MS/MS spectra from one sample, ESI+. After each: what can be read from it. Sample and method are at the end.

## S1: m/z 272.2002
vs, > 50 %:
213.127 [C15H17O+ (loss of C3H9N)] / 215.143 [C15H19O+ (loss of C3H7N)]
s, 20–50 %:
171.078 [C12H11O+ (loss of C6H15N)] / 272.199 [C18H26NO+ precursor]
m, 5–20 %:
147.077 / 159.078 / 173.092 / 241.152
w, ≤ 5 %:
198.100
-> Ion formula C18H26NO+; adduct and structure open. Likely class: Morphinans. A better scan would help confirm this. Retention time: 3.1 min.

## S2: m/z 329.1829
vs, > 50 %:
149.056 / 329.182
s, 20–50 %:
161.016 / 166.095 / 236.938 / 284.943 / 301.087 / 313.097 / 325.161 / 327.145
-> Tentative composition C17H26N2NaO3+. This ion alone may not settle the call. Retention time: 3.2 min.

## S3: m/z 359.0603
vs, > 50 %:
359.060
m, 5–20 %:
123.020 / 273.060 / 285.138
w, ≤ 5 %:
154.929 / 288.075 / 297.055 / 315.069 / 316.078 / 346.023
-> Mass differences fit CO2 to 315.069, C3H2O3 to 273.060. Retention time: 3.0 min.

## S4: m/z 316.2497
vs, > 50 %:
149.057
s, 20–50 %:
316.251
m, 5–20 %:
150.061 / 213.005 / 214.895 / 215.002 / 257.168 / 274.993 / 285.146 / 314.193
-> Ion formula C17H34NO4+; adduct and structure open. A better scan would help confirm this. Much of the strong signal is not assigned to this ion. Retention time: 3.5 min.

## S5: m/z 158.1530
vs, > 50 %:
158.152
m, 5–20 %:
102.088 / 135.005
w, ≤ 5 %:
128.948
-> Tentative composition C9H20NO+. A better scan would help confirm this. Retention time: 3.6 min.

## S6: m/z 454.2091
vs, > 50 %:
278.175 [C16H24NO3+ (loss of C6H8O6)]
s, 20–50 %:
279.162
m, 5–20 %:
79.043 / 153.077 [C5H13O5+] / 165.093 / 277.179 [C17H25O3+ (loss of C5H7NO6)] / 298.993 / 337.126 [C17H21O7+ (loss of C5H11NO2)] / 341.088 [C15H17O9+ (loss of C7H15N)] / 345.148
-> C22H32NO9+; most likely C22H31NO9 as [M+H]+. No structure assigned. A better scan would help confirm this. Retention time: 3.0 min.
Ranked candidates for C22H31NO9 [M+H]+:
- 0.07 O=C(O)C1OC(Oc2cc(CCCCC(=O)N3CCCCC3)ccc2O)C(O)C(O)C1O (in silico)
- 0.07 O=C(O)C1OC(Oc2ccc(CCCCC(=O)N3CCCCC3)cc2O)C(O)C(O)C1O (in silico)
- 0.86 something else

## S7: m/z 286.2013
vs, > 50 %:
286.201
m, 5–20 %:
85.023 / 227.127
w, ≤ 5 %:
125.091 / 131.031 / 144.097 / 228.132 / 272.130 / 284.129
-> Ion formula C15H28NO4+; adduct and structure open. Retention time: 2.9 min.

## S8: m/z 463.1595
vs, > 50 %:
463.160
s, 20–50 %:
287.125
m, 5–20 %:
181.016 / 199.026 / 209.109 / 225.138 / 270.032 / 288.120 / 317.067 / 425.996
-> Tentative composition C21H28NaO10+. A better scan would help confirm this. Retention time: 2.9 min.

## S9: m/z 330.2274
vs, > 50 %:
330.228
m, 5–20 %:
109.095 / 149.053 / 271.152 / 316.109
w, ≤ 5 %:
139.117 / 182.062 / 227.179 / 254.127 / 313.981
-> Ion formula C17H32NO5+; adduct and structure open. A better scan would help confirm this. Retention time: 3.0 min.

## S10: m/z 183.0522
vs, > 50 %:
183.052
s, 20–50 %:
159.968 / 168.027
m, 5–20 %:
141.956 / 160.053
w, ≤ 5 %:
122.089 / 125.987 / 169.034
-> Reads as inorganic or metal-containing ion. A better scan would help confirm this. Retention time: 2.9 min.

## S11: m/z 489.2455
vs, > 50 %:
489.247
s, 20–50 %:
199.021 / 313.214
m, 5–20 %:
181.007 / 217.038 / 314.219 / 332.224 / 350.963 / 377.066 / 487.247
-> Tentative composition C25H38NaO8+. Retention time: 3.5 min.

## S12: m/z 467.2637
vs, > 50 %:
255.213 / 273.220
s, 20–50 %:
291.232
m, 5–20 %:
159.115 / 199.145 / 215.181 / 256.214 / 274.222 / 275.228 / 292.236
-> Tentative composition C25H39O8+. This ion alone may not settle the call. Retention time: 3.5 min.

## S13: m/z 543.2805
vs, > 50 %:
331.226 [C21H31O3+]
s, 20–50 %:
271.204 [C19H27O+] / 347.222 [C21H31O4+ (loss of C6H12O7)] / 365.232 [C21H33O5+ (loss of C6H10O6)]
m, 5–20 %:
141.016 [C6H5O4+] / 313.217 [C21H29O2+] / 329.214 / 332.232 / 348.222 / 349.238 [C21H33O4+ (loss of C6H10O7)]
-> C27H43O11+; most likely C27H42O11 as [M+H]+. No structure assigned. Likely class: Steroids and steroid derivatives. Retention time: 3.0 min.
Ranked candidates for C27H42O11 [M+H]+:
- 0.15 CC12CCC(OC3OC(C(=O)O)C(O)C(O)C3O)CC1CCC1C2C(=O)CC2(C)C1CCC2(O)C(O)CO
- 0.10 Cortolone-3-glucuronide, CC12CC(OC3OC(C(=O)O)C(O)C(O)C3O)CCC1CCC1C2C(=O)CC2(C)C1CCC2(O)C(O)CO
- 0.04 CC12CCC(O)CC1CCC1C2C(O)CC2(C)C1CCC2(O)C(=O)COC1OC(C(=O)O)C(O)C(O)C1O
- 0.71 something else

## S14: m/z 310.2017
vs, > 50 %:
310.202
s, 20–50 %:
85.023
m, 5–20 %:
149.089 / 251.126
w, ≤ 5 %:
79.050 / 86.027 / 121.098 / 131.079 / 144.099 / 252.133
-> Ion formula C17H28NO4+; adduct and structure open. Retention time: 3.1 min.

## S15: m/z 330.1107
vs, > 50 %:
330.111 [C16H17ClN5O+ precursor]
m, 5–20 %:
295.141
w, ≤ 5 %:
213.087 / 248.057 [C12H11ClN3O+ (loss of C4H6N2)] / 253.108 [C14H13N4O+ (loss of C2H4ClN)] / 254.113 / 262.073 [C13H13ClN3O+ (loss of C3H4N2)] / 289.083 [C14H14ClN4O+ (loss of C2H3N)] / 294.134 [C16H16N5O+ (loss of HCl)] / 296.145
-> Tentative composition C16H17ClN5O+. Retention time: 3.0 min.

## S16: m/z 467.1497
vs, > 50 %:
291.120 [C14H20NaO5+ (loss of C6H8O6)]
s, 20–50 %:
467.154 [C20H28NaO11+ precursor]
m, 5–20 %:
102.061 / 234.933 [C3NaO11+] / 292.134 / 292.954 / 370.987 / 397.016 / 454.029 / 465.186
-> C20H28NaO11+; most likely C20H28O11 as [M+Na]+. No structure assigned. A better scan would help confirm this. Retention time: 3.4 min.
Ranked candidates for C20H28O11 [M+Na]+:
- 0.13 CC12CCC(C(=O)OC3OC(C(=O)O)C(O)C(O)C3O)C(CCC(=O)O)C1CCC2=O
- 0.87 something else

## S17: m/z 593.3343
vs, > 50 %:
343.165 / 591.318 / 593.333 [C33H45N4O6+ precursor]
s, 20–50 %:
344.172 / 345.174
m, 5–20 %:
467.246 / 468.254 [C31H34NO3+ (loss of C2H11N3O3)] / 469.260 / 470.262
w, ≤ 5 %:
466.245 [C30H32N3O2+ (loss of C3H13NO4)]
-> C33H45N4O6+; most likely C33H44N4O6 as [M+H]+. No structure assigned. Retention time: 3.1 min.
Ranked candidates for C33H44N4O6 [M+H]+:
- 0.12 CCC1=C(C)C(=O)NC1CC1=NC(=Cc2[nH]c(CC3NC(=O)C(CC)C3C)c(C)c2CCC(=O)O)C(CCC(=O)O)=C1C (in silico)
- 0.04 CCC=C(C)C(Cc1[nH]c(C=C2N=C(CC3NC(=O)C(C)=C3CC)C(C)=C2CCC(=O)O)c(CCC(=O)O)c1C)NC=O
- 0.84 something else

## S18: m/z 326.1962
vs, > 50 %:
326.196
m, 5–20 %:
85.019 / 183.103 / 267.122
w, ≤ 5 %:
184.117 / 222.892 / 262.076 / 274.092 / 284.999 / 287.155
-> Tentative composition C17H28NO5+. A better scan would help confirm this. Retention time: 3.2 min.

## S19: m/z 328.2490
vs, > 50 %:
328.248 [C18H34NO4+ precursor]
m, 5–20 %:
85.023 / 269.171 [C15H25O4+ (loss of C3H9N)]
w, ≤ 5 %:
86.028 / 231.088 / 243.942 / 246.982 / 270.180 / 296.117 / 310.065
-> Tentative composition C18H34NO4+. Retention time: 3.5 min.

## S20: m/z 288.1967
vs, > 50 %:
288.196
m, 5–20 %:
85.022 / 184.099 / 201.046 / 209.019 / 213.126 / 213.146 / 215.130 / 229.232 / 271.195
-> Tentative composition C18H26NO2+. A better scan would help confirm this. Retention time: 3.1 min.

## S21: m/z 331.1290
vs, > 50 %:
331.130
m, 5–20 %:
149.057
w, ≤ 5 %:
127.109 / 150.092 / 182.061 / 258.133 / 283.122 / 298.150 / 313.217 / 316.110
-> [M+H]+ of C17H19N3O2S; a weak lead is Ufiprazole, COc1ccc2nc(SCc3ncc(C)c(OC)c3C)[nH]c2c1 or something close to it. What was isolated is the M+1 isotope of that ion. Retention time: 2.9 min.

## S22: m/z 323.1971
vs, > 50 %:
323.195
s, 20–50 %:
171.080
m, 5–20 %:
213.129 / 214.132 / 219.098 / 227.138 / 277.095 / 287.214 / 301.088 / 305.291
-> Tentative composition C17H27N2O4+. This ion alone may not settle the call. Retention time: 3.1 min.

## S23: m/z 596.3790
vs, > 50 %:
204.084 [C8H14NO5+]
s, 20–50 %:
138.050 / 222.097 [C8H16NO6+]
m, 5–20 %:
168.063 / 186.077 [C8H12NO4+] / 205.088 / 357.280 [C24H37O2+]
w, ≤ 5 %:
262.193 / 499.154 / 579.376
-> [M+H]+ of C32H53NO9; a weak lead is CC(=O)NC1C(OC2CCC3(C)C(C2)C(O)CC2C4CCC(C(C)CCC(=O)O)C4(C)CCC23)OC(CO)C(O)C1O or something close to it. Likely class: Steroids and steroid derivatives. Retention time: 3.3 min.
Ranked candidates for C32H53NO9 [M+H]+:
- 0.17 CC(=O)NC1C(OC2CC3C4CCC(C(C)CCC(=O)O)C4(C)CCC3C3(C)CCC(O)CC23)OC(CO)C(O)C1O
- 0.17 CC(=O)NC1C(OC2CCC3(C)C(CCC4C3CC(O)C3(C)C(C(C)CCC(=O)O)CCC43)C2)OC(CO)C(O)C1O
- 0.10 CC(=O)NC1C(OC2CCC3(C)C(C2)CC(O)C2C3CCC3(C)C(C(C)CCC(=O)O)CCC23)OC(CO)C(O)C1O
- 0.08 CC(=O)NC1C(OC2CCC3(C)C(C2)C(O)CC2C4CCC(C(C)CCC(=O)O)C4(C)CCC23)OC(CO)C(O)C1O
- 0.07 CC(=O)NC1C(OC2CC3CC(O)CCC3(C)C3CCC4(C)C(C(C)CCC(=O)O)CCC4C23)OC(CO)C(O)C1O
- 0.41 something else

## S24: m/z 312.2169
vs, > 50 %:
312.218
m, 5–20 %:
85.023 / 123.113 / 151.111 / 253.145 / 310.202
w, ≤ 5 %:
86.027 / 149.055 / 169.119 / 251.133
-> Tentative composition C17H30NO4+. Retention time: 3.0 min.

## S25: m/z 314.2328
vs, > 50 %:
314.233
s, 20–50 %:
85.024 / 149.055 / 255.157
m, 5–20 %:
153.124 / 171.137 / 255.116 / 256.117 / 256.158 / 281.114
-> Tentative composition C17H32NO4+. Retention time: 3.3 min.

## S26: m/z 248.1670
vs, > 50 %:
231.140 [C12H23O2S+ (loss of NH3)]
s, 20–50 %:
153.123 / 171.139 [C10H19O2+ (loss of C2H7NS)]
m, 5–20 %:
135.118 [C10H15+ (loss of C2H11NO2S)] / 174.998 / 176.007 / 191.003 / 219.087 / 232.142 / 248.165 [C12H26NO2S+ precursor]
-> Tentative composition C12H26NO2S+. This ion alone may not settle the call. Retention time: 3.2 min.

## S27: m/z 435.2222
vs, > 50 %:
223.169 [C14H23O2+]
s, 20–50 %:
205.157 [C14H21O+] / 241.185
m, 5–20 %:
99.077 / 113.094 [C7H13O+] / 139.100 / 223.139 / 224.170 / 381.188 [C20H29O7+ (loss of 3 H2O)] / 399.195 [C20H31O8+ (loss of 2 H2O)]
-> Ion formula C20H35O10+; adduct and structure open. A better scan would help confirm this. Retention time: 3.0 min.

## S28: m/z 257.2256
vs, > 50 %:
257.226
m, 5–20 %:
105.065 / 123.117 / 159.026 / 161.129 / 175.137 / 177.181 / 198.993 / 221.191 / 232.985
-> Tentative composition C19H29+. A better scan would help confirm this. Retention time: 3.4 min.

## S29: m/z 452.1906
vs, > 50 %:
278.174 [C16H24NO3+ (loss of C6H6O6)]
s, 20–50 %:
276.159 [C16H22NO3+ (loss of C6H8O6)]
m, 5–20 %:
275.123 / 277.160 / 279.178
w, ≤ 5 %:
452.191 [C22H30NO9+ precursor]
-> Tentative composition C22H30NO9+. Retention time: 2.9 min.

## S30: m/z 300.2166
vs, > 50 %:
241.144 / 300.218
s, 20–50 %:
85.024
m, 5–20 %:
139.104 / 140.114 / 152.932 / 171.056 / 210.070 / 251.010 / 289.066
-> Tentative composition C16H30NO4+. A better scan would help confirm this. Retention time: 3.1 min.

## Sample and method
Organism: Homo sapiens
Acquired on: maXis
Sample metadata: material: urine; clinical group: healthy
Data set: DrugMetabolism
